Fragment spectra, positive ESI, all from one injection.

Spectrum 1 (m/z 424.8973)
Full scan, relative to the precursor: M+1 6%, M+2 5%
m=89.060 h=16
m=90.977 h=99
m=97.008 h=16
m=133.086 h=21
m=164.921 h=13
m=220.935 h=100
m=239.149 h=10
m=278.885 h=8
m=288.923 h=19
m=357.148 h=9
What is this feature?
Likely inorganic or metal-containing ion. This scan alone may not settle the call. Estimated probability 0.78. It comes off at 18 s. Collision energy 27.5.

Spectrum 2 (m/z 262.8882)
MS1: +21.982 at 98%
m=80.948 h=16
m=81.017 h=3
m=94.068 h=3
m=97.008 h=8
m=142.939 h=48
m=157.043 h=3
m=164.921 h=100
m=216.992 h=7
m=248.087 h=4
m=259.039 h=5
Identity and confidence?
Likely inorganic or metal-containing ion. Estimated probability 0.80. It comes off at 18 s. Collision energy 27.5.

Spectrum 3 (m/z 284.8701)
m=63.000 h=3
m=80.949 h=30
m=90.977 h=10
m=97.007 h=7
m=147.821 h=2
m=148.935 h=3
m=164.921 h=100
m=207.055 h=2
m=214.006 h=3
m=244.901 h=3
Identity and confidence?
Likely inorganic or metal-containing ion. Estimated probability 0.80. The spectrum may be mixed. It comes off at 18 s. Collision energy 27.5.

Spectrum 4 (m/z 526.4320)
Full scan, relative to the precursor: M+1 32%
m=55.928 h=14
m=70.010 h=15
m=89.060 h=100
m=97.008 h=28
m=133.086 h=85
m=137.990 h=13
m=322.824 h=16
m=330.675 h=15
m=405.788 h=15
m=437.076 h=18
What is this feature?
Tentative composition C27H60NO8+. Estimated probability 0.59. It comes off at 18 s. Collision energy 27.5.
Chance of each structure for C27H56O8 [M+NH4]+: 11% CCCCCCCCCCCCCOCCOCCOCCOCCOCCOCCOCCO | 3% CCCCCCCOCCOCCOCCOCCOCCOCCOCCOCCCCCC | 3% CCCCCCCCCCCCC(COCCOCCOCCOCCOCCOCCO)OC | 83% other

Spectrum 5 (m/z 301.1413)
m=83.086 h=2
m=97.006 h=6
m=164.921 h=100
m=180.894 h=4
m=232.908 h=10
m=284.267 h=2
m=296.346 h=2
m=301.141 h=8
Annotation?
Composition C16H22NaO4+; not identified further. Another ion of the same compound would help confirm this. Much of the strong signal is not assigned to this ion. The spectrum may be mixed. It comes off at 19 s. Collision energy 27.5.

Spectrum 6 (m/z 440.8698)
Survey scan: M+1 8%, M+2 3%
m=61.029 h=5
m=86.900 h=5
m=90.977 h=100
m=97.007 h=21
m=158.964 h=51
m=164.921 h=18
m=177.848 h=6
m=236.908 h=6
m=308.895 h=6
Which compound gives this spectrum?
Likely inorganic or metal-containing ion. Estimated probability 0.80. It comes off at 19 s. Collision energy 27.5.

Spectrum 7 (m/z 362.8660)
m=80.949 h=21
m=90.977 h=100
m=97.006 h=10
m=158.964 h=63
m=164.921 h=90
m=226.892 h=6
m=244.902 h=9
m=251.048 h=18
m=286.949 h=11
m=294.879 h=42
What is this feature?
Likely inorganic or metal-containing ion. Estimated probability 0.80. The spectrum may be mixed. It comes off at 19 s. Collision energy 27.5.

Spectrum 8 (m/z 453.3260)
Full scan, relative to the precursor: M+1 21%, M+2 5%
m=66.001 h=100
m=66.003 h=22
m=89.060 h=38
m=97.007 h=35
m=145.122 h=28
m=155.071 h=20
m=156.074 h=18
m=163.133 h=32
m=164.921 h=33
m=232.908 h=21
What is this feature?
Composition C22H46NO8+; not identified further. What was isolated is the M+1 isotope of that ion. It comes off at 19 s. Collision energy 27.5.

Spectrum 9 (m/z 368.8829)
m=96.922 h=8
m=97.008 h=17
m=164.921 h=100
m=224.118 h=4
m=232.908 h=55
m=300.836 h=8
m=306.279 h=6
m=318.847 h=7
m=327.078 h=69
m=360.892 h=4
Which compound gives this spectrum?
Likely inorganic or metal-containing ion. Estimated probability 0.80. The spectrum may be mixed. It comes off at 19 s. Collision energy 27.5.

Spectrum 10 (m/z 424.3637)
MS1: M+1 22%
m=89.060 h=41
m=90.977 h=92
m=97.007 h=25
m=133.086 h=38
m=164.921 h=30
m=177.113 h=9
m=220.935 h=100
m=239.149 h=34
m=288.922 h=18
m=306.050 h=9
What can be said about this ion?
Tentative composition C22H50NO6+. Much of the strong signal is not assigned to this ion. It comes off at 19 s. Collision energy 27.5.

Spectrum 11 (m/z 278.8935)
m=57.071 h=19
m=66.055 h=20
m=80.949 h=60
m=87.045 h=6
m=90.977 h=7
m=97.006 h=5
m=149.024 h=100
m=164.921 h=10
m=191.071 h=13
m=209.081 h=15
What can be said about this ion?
Fragments with one fitting formula: 57.071 C4H9+. The spectrum may be mixed. It comes off at 20 s. Collision energy 27.5.

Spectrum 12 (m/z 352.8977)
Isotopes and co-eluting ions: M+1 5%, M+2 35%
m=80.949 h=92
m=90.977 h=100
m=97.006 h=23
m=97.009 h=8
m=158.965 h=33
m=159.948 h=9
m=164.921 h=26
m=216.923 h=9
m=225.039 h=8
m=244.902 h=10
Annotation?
Likely inorganic or metal-containing ion. Estimated probability 0.80. It comes off at 20 s. Collision energy 27.5.

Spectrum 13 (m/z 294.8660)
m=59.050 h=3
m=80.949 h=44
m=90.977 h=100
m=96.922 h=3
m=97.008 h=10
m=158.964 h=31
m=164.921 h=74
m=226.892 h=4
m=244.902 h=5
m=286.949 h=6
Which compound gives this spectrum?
Likely inorganic or metal-containing ion. Estimated probability 0.80. The spectrum may be mixed. It comes off at 20 s. Collision energy 27.5.

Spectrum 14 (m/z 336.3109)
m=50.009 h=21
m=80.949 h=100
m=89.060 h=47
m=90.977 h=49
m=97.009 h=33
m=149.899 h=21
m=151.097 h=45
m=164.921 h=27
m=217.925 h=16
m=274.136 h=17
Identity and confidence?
Composition C18H42NO4+; not identified further. This scan alone may not settle the call. Much of the strong signal is not assigned to this ion. The spectrum may be mixed. It comes off at 21 s. Collision energy 27.5.

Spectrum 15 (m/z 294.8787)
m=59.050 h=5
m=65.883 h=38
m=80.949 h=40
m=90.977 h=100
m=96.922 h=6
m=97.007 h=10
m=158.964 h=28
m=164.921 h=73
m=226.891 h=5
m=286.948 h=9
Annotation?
Likely inorganic or metal-containing ion. Estimated probability 0.80. The spectrum may be mixed. It comes off at 21 s. Collision energy 27.5.

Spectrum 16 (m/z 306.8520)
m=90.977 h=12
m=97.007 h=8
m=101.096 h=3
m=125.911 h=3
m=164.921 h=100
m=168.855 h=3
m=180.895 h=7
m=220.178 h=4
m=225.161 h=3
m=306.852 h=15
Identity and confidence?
Likely inorganic or metal-containing ion. Estimated probability 0.80. The spectrum may be mixed. It comes off at 21 s. Collision energy 27.5.

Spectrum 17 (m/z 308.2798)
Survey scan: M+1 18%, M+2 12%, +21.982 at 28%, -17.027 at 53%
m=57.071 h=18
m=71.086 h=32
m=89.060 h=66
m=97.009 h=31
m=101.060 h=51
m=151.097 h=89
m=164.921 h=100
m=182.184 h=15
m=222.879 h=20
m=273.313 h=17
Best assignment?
Fragment formulas: 151.097 C6H15O4+, 101.060 C5H9O2+, 71.086 C5H11+, 57.071 C4H9+. Likely formula C16H34O4 ([M+NH4]+, ion C16H38NO4+). It comes off at 21 s. Collision energy 27.5.

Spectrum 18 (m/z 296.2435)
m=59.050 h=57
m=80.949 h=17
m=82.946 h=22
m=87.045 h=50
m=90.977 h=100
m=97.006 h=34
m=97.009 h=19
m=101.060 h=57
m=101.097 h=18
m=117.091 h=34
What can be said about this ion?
Tentative composition C14H34NO5+. The call may need more than this one scan. Estimated probability 0.68. The spectrum may be mixed. It comes off at 22 s. Collision energy 27.5.
Chance of each structure for C14H30O5 [M+NH4]+: 31% 1-[2-[2-[2-(2-ethoxyethoxy)ethoxy]ethoxy]ethoxy]butane, CCCCOCCOCCOCCOCCOCC | 69% other

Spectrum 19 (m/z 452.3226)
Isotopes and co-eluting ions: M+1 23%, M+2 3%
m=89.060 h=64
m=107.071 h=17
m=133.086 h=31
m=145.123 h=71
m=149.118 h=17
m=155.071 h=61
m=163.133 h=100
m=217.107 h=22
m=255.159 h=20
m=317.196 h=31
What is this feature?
Peaks explained: 163.133 C8H19O3+, 155.071 C8H11O3+, 145.123 C8H17O2+, 89.060 C4H9O2+. [M+NH4]+ of C22H42O8, probably Bis[2-(2-butoxyethoxy)ethyl] hexandioate, CCCCOCCOCCOC(=O)CCCCC(=O)OCCOCCOCCCC. Estimated probability 0.71. It comes off at 23 s. Collision energy 27.5.
Chance of each structure for C22H42O8 [M+NH4]+: 71% Bis[2-(2-butoxyethoxy)ethyl] hexandioate, CCCCOCCOCCOC(=O)CCCCC(=O)OCCOCCOCCCC | 29% other

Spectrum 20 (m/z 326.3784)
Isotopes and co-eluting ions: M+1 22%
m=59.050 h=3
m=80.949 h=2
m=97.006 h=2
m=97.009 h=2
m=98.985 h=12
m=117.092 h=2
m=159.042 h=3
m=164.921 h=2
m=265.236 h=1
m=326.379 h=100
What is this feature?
Fragments with one fitting formula: 117.092 C6H13O2+, 59.050 C3H7O+. It comes off at 24 s. Collision energy 27.5.

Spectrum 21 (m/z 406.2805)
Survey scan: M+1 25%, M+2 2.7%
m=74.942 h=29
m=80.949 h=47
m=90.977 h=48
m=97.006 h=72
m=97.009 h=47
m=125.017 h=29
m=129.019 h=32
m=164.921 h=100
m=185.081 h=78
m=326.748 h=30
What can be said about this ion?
Tentative composition C20H40NO7+. The call may need more than this one scan. Much of the strong signal is not assigned to this ion. It comes off at 24 s. Collision energy 27.5.

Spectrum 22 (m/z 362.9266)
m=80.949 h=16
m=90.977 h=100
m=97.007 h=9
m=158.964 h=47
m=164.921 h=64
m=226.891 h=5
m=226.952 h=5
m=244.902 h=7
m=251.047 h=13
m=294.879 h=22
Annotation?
Likely inorganic or metal-containing ion. Estimated probability 0.80. The spectrum may be mixed. It comes off at 24 s. Collision energy 27.5.

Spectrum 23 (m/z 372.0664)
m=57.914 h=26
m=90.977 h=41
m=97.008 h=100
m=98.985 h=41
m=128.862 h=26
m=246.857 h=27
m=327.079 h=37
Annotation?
Likely inorganic or metal-containing ion. Estimated probability 0.65. The spectrum may be mixed. It comes off at 24 s. Collision energy 27.5.

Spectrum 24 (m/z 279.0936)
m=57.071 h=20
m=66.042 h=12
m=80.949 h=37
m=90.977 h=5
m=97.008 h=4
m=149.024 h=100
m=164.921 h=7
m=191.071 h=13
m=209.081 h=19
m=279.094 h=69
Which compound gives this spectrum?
Tentative composition C18H16OP+. Much of the strong signal is not assigned to this ion. The spectrum may be mixed. It comes off at 26 s. Collision energy 27.5.

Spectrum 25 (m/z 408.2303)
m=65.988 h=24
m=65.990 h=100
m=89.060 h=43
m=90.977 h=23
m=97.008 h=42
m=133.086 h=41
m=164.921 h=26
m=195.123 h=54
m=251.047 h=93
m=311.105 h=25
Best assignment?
Fragments with one fitting formula: 133.086 C6H13O3+, 89.060 C4H9O2+. Possible markers: 133.086 (polyethylene glycol unit), 89.060 (polyethylene glycol unit). The spectrum may be mixed. It comes off at 26 s. Collision energy 27.5.

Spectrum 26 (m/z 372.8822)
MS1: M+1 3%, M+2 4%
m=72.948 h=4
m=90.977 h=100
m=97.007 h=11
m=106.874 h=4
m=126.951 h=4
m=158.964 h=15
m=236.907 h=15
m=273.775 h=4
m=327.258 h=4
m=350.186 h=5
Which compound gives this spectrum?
Likely inorganic or metal-containing ion. Estimated probability 0.80. It comes off at 26 s. Collision energy 27.5.

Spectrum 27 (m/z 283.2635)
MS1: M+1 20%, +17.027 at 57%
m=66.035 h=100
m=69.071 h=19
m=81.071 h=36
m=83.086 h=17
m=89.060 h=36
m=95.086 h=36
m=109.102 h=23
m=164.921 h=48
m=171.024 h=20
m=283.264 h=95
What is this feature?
Likely formula C18H34O2 ([M+H]+, ion C18H35O2+). It comes off at 27 s. Collision energy 27.5.

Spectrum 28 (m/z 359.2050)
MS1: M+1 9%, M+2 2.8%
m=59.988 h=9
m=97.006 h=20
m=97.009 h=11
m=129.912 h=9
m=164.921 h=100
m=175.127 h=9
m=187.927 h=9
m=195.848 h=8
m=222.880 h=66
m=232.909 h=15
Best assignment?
Tentative composition C21H28NO4+. What was isolated is the M+1 isotope of that ion. It comes off at 27 s. Collision energy 27.5.

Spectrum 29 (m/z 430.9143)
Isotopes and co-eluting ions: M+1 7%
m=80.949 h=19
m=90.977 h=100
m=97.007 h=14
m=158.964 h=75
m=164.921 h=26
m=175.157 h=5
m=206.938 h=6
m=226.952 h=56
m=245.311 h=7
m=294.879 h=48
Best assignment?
Likely salt cluster ion: C6H6O12Na7+. Estimated probability 0.84. It comes off at 27 s. Collision energy 27.5.

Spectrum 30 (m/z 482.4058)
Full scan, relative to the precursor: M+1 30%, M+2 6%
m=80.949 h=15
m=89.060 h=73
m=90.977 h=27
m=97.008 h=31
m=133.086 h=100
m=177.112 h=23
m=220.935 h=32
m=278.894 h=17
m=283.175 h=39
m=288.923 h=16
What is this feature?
Likely formula C25H52O7 ([M+NH4]+, ion C25H56NO7+). Class: Organooxygen compounds. Estimated probability 0.89. It comes off at 28 s. Collision energy 27.5.
Chance of each structure for C25H52O7 [M+NH4]+: 33% CCCCCCCCCCCCCOCCOCCOCCOCCOCCOCCO | 4% CCCCCCCCCCCC(C)OCCOCCOCCOCCOCCOCCO (in silico) | 63% other

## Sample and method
Species: Homo sapiens
MS platform: Thermo Q Exactive Orbitrap
Study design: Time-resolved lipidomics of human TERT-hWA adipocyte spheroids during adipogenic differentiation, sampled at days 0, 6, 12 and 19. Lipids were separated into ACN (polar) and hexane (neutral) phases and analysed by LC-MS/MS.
Material: Adipocyte spheroids
Method: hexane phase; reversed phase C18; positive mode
Time: day 19
Extract: hexane phase
Treatment: adipogenic differentiation cocktail
Strain: TERT-hWA
Dataset: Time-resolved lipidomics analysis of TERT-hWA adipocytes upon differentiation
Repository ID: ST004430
